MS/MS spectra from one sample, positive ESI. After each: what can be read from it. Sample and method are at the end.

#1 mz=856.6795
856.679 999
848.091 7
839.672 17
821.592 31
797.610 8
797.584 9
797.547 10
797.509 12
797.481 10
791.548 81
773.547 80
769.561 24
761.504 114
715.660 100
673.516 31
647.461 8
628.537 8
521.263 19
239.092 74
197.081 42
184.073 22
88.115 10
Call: Best ion formula, uncertain: C49H95NO8P+. Observed at 9.1 min.

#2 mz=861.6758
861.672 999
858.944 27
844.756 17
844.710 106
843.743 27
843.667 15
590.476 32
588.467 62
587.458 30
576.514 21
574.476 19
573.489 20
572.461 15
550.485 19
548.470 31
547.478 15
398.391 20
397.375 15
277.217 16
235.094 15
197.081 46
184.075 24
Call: Best ion formula, uncertain: C55H90NO6+. What was isolated is the M+1 isotope of that ion. (p = 0.57). Observed at 9.1 min.

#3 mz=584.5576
584.564 987 precursor
567.382 51
507.336 246
497.305 24
497.279 150
495.315 12
311.294 999 C20H39O2+
283.263 974 C18H35O2+
88.116 10
Call: Best ion formula, uncertain: C36H74NO4+. This scan alone may not settle the call. (p = 0.79). Observed at 9.2 min.

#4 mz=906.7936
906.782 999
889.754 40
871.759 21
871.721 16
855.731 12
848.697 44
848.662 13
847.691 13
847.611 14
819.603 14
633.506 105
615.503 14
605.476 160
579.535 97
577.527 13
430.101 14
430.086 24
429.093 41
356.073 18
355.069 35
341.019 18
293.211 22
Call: Neutral losses: H2O + NH3 to 871.759. No confident formula. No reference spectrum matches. Observed at 9.3 min.

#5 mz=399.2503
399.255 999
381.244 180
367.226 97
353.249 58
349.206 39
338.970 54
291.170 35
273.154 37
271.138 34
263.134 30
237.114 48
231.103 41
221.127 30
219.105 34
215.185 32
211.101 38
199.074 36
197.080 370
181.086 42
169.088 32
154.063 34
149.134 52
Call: No confident formula. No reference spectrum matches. Observed at 9.4 min.

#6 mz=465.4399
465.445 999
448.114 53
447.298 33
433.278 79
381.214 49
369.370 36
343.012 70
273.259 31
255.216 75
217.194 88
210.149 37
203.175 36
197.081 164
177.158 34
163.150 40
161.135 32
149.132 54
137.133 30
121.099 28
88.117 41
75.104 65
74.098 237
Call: By mass alone: 149.132 C11H17+, 137.133 C10H17+. No confident formula. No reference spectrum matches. Observed at 9.4 min.

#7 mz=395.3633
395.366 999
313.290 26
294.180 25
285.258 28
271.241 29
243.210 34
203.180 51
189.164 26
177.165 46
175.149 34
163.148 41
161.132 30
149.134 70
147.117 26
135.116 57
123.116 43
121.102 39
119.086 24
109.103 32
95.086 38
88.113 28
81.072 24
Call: By mass alone: 163.148 C12H19+, 161.132 C12H17+, 147.117 C11H15+, 123.116 C9H15+, 121.102 C9H13+, 119.086 C9H11+, 95.086 C7H11+. No confident formula. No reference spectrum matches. Observed at 9.4 min.

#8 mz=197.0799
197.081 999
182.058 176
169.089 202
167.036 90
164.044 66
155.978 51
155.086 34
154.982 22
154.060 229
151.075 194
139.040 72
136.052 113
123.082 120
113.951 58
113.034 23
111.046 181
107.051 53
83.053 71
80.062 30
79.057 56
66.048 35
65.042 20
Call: Ion formula C10H13O4+; adduct and structure open. This scan alone may not settle the call. Observed at 9.5 min.

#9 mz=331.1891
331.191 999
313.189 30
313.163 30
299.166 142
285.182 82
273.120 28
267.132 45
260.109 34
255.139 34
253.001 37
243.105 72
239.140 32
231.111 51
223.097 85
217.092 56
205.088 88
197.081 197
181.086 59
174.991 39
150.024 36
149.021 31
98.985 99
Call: Best ion formula, uncertain: C20H27O4+. This scan alone may not settle the call. Observed at 9.5 min.

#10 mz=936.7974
933.776 76
933.725 76
919.749 207
919.706 100
901.761 56 C60H101O5+ (H2O + NH3 lost)
901.711 112
876.620 122
851.672 84
663.506 149
639.487 94
637.496 42
625.505 72
605.534 112
601.526 286
577.534 92 C41H69O+
577.522 101
577.500 107 C40H65O2+
575.508 999 C40H65NO+•
327.223 71
313.278 51
184.072 67
88.114 382
Call: Best ion formula, uncertain: C60H106NO6+. This scan alone may not settle the call. (p = 0.72). Observed at 9.6 min.

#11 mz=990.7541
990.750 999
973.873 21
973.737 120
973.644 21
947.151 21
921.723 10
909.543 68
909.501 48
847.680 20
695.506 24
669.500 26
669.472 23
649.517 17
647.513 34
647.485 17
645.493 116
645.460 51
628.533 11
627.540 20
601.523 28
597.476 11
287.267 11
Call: Best ion formula, uncertain: C65H100NO6+. Observed at 9.7 min.

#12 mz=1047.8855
1047.883 999 precursor
1044.403 12
791.652 13
791.630 15 C48H88O6P+
767.645 13 C45H88N2O5P+
719.507 19
184.072 146 C9H12O4+•
Call: Best ion formula, uncertain: C63H120N2O7P+. (p = 0.64). Observed at 9.7 min.

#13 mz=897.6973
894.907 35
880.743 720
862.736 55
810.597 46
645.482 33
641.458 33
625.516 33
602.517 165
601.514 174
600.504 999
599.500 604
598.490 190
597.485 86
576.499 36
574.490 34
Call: Best ion formula, uncertain: C57H94NaO6+. Another ion of the same compound would help confirm this. Observed at 9.9 min.

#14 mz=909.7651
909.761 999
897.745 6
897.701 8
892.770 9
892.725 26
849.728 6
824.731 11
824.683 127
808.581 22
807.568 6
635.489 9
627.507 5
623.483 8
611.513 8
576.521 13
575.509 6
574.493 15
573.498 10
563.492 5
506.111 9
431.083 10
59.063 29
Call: Best ion formula, uncertain: C57H101N2O6+. Another ion of the same compound would help confirm this. Observed at 9.9 min.

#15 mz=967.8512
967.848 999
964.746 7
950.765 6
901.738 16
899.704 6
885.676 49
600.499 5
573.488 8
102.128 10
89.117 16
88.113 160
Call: Best ion formula, uncertain: C62H112NO6+. What was isolated is the M+1 isotope of that ion. Observed at 10.0 min.

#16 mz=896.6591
893.906 20
879.742 167
623.503 551 C34H72O7P+
551.503 999 C35H67O4+
367.273 11
313.274 57 C19H37O3+
311.237 86 C22H31O+
293.226 46 C22H29+
239.237 24
227.180 14
Call: Best ion formula, uncertain: C47H95NO12P+. (p = 0.59). Observed at 10.3 min.

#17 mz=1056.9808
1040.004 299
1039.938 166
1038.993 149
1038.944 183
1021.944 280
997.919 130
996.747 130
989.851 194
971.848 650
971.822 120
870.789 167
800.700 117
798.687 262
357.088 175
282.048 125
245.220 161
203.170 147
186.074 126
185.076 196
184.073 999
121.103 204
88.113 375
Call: Neutral losses: H2O + NH3 to 1021.944. By mass alone: 88.113 C5H14N+. No confident formula. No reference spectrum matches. Observed at 11.1 min.

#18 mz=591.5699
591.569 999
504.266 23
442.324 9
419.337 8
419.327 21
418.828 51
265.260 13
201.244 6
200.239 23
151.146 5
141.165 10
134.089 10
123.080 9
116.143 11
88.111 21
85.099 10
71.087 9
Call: By mass alone: 116.143 C7H18N+, 88.111 C5H14N+. No confident formula. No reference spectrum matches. Observed at 11.2 min.

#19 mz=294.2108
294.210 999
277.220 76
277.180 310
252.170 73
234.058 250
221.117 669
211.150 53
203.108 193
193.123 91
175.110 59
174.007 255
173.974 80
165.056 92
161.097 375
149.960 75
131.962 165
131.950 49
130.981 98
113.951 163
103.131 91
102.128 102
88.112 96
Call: By mass alone: 102.128 C6H16N+, 88.112 C5H14N+. No confident formula. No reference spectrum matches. Observed at 12.3 min.

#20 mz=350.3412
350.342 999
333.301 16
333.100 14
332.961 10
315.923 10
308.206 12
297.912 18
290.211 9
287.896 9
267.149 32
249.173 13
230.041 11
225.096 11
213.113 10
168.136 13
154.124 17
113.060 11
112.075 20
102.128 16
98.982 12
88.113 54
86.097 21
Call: By mass alone: 113.060 C6H9O2+, 102.128 C6H16N+, 86.097 C5H12N+. No confident formula. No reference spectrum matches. Observed at 12.9 min.

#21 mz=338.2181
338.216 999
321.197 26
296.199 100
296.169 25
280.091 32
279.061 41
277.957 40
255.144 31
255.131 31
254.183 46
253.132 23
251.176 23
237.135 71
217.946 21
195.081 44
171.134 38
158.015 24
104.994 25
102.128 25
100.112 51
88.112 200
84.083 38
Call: By mass alone: 102.128 C6H16N+, 100.112 C6H14N+, 88.112 C5H14N+. No confident formula. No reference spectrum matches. Observed at 13.6 min.

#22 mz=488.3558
488.360 999 precursor
471.335 309 C26H47O7+ (NH3 lost)
359.208 150 C18H31O7+
277.214 61
233.189 40 C16H25O+
209.123 5
177.113 10
165.089 19
133.088 12
121.063 18
102.127 22
89.061 8
88.113 34
Call: [M+NH4]+ of C26H46O7; a weak lead is CC(C)(C)CC(C)(C)c1ccc(OCCOCCOCCOCCOCCOCCO)cc1 or something close to it. Likely class: Benzene and substituted derivatives. (p = 0.53). Observed at 14.9 min.
Ranked candidates for C26H46O7 [M+NH4]+: CC(C)(C)CC(C)(C)c1ccc(OCCOCCOCCOCCOCCOCCO)cc1 (0.48); something else (0.52)

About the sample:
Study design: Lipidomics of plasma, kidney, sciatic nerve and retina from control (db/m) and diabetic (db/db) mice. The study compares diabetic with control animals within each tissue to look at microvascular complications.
Run details: run type: pooled QC
Project: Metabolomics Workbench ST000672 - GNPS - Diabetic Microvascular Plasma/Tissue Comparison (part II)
